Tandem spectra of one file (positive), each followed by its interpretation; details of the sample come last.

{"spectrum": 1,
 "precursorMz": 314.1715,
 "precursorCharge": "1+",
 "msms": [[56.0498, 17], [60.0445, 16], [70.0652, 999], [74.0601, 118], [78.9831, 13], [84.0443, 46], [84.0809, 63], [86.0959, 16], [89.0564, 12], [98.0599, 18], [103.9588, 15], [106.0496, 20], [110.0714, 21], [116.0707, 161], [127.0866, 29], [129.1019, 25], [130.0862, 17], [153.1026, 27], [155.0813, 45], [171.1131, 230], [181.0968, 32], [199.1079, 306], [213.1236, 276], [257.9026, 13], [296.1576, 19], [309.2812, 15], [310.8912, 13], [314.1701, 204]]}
[M+H]+ of C14H23N3O5; probably Thr-Pro-Pro, CC(O)C(N)C(=O)N1CCCC1C(=O)N1CCCC1C(=O)O or a near isomer. Class: Polypeptides. Estimated probability 0.77. Eluted at 1.5 min.
Peaks:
  70.0652 C4H8N+
  74.0601 C3H8NO+
  84.0443 C4H6NO+
  84.0809 C5H10N+
  116.0707 C5H10NO2+ (loss of C9H14N2O3)
  155.0813 C7H11N2O2+ (loss of C7H13NO3)
  171.1131 C8H15N2O2+ (loss of C6H9NO3)
  199.1079 C9H15N2O3+ (loss of C5H9NO2)
  213.1236 C10H17N2O3+ (loss of C4H7NO2)
  314.1701 precursor
Ranked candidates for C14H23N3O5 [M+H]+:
  Thr-Pro-Pro, CC(O)C(N)C(=O)N1CCCC1C(=O)N1CCCC1C(=O)O: 77%
  not listed: 23%

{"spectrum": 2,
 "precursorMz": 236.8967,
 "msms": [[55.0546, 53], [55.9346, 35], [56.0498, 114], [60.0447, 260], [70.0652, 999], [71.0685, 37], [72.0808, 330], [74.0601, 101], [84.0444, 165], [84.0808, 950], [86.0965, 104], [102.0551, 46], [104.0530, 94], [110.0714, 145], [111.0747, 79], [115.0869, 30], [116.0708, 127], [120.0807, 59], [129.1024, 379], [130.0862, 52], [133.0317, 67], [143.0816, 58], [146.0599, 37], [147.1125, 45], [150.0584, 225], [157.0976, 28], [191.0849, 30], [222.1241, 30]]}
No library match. No confident formula. Eluted at 1.1 min.

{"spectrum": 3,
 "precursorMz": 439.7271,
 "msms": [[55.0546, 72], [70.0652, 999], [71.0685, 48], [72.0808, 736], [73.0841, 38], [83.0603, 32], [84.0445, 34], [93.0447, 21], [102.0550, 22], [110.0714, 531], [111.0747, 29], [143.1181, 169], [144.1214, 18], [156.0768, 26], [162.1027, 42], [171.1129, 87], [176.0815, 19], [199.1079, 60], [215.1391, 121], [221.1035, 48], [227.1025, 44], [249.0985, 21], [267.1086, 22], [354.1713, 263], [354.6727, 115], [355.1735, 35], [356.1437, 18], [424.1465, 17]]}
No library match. No confident formula. Fragments with one fitting formula: 171.1129 C8H15N2O2+, 143.1181 C7H15N2O+, 110.0714 C5H8N3+, 72.0808 C4H10N+, 70.0652 C4H8N+, 55.0546 C4H7+. Often a marker: 110.0714 (histidine immonium), 70.0652 (proline immonium); isomers are possible. Eluted at 3.3 min.

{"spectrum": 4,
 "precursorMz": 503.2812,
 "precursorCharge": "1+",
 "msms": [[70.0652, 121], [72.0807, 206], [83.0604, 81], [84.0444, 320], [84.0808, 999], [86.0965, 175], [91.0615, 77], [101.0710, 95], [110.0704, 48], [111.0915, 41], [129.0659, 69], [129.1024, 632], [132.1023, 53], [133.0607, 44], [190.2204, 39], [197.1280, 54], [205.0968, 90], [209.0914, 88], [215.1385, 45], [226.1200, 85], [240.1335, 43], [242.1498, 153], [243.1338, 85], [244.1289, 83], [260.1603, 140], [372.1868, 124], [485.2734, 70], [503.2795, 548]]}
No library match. No confident formula. Fragments with one fitting formula: 132.1023 C6H14NO2+, 129.1024 C6H13N2O+, 129.0659 C5H9N2O2+, 101.0710 C4H9N2O+, 86.0965 C5H12N+, 84.0808 C5H10N+, 84.0444 C4H6NO+, 83.0604 C4H7N2+, 72.0807 C4H10N+, 70.0652 C4H8N+. Often a marker: 86.0965 (leucine or isoleucine immonium), 84.0808 (lysine or pipecolate immonium), 84.0444 (glutamate or glutamine fragment); isomers are possible. Eluted at 1.8 min.

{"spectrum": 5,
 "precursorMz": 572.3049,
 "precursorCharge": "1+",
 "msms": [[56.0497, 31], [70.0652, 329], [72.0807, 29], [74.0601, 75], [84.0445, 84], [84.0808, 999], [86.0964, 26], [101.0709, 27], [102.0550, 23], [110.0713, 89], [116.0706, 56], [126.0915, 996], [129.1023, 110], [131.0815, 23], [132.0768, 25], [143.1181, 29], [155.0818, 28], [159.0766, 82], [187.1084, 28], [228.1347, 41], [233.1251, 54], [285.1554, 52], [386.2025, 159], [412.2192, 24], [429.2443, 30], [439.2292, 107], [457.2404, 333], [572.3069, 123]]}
Likely formula C24H41N7O9 ([M+H]+, ion C24H42N7O9+). A better scan would help confirm this. Estimated probability 0.78. Eluted at 3.1 min.
Peaks:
  70.0652 C4H8N+
  74.0601 C3H8NO+
  84.0445 C4H6NO+
  84.0808 C5H10N+
  110.0713 C5H8N3+
  116.0706 C5H10NO2+
  126.0915 C7H12NO+
  129.1023 C6H13N2O+
  159.0766 C6H11N2O3+
  228.1347 C10H18N3O3+
  233.1251 C8H17N4O4+
  386.2025 C16H28N5O6+ (loss of C8H14N2O3)
  439.2292 C19H31N6O6+ (loss of C5H11NO3)
  457.2404 C19H33N6O7+ (loss of C5H9NO2)
  572.3069 precursor

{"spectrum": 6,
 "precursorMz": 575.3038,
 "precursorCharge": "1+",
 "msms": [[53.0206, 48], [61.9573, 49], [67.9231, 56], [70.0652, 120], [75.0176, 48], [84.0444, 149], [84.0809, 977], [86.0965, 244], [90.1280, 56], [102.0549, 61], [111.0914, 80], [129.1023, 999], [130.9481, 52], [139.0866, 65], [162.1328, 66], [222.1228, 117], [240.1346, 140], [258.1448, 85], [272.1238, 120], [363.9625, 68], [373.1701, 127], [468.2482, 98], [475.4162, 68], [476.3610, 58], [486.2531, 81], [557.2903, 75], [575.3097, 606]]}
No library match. No confident formula. Fragments with one fitting formula: 139.0866 C7H11N2O+, 129.1023 C6H13N2O+, 111.0914 C6H11N2+, 102.0549 C4H8NO2+, 86.0965 C5H12N+, 84.0809 C5H10N+, 84.0444 C4H6NO+, 70.0652 C4H8N+. Often a marker: 86.0965 (leucine or isoleucine immonium), 84.0809 (lysine or pipecolate immonium); isomers are possible. Eluted at 1.6 min.

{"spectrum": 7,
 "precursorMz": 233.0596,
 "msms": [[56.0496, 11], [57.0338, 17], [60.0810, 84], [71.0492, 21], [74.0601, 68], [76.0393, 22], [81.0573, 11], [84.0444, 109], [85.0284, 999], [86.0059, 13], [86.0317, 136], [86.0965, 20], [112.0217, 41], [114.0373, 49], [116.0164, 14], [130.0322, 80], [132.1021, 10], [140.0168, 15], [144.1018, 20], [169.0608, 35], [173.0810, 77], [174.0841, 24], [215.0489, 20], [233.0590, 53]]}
Best ion formula, uncertain: C8H13N2O4S+. Estimated probability 0.78. Eluted at 2.9 min.
Peaks:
  60.0810 C3H10N+ (loss of C5H3NO4S)
  74.0601 C3H8NO+ (loss of C5H5NO3S)
  84.0444 C4H6NO+ (loss of C4H7NO3S)
  85.0284 C4H5O2+ (loss of C4H8N2O2S)
  112.0217 C5H6NS+ (loss of C3H7NO4)
  114.0373 C5H8NS+ (loss of C3H5NO4)
  130.0322 C5H8NOS+ (loss of C3H5NO3)
  173.0810 C8H13O4+ (loss of N2S)
  233.0590 precursor

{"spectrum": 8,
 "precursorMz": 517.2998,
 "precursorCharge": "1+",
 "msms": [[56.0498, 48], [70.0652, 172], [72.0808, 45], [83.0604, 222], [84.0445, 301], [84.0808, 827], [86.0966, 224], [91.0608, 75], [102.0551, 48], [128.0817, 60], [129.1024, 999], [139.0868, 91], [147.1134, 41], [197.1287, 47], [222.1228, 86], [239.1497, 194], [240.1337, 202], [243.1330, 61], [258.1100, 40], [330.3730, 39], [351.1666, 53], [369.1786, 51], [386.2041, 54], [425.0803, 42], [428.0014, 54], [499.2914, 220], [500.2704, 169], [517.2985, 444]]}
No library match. Candidate ion formulas, none certain: C25H42N4NaO6+ 0.19. Fragments with one fitting formula: 139.0868 C7H11N2O+, 129.1024 C6H13N2O+, 128.0817 C5H10N3O+, 86.0966 C5H12N+, 84.0808 C5H10N+, 84.0445 C4H6NO+, 83.0604 C4H7N2+, 70.0652 C4H8N+. Often a marker: 86.0966 (leucine or isoleucine immonium), 84.0808 (lysine or pipecolate immonium), 84.0445 (glutamate or glutamine fragment); isomers are possible. Eluted at 1.6 min.

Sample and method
Organism or sample type: Homo sapiens
Mass spectrometer: Q Exactive
Treatment: before Trikafta
Clinical group: cystic fibrosis
Project: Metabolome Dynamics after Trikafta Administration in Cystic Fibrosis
Keywords: Cystic fibrosis, TRIKAFTA
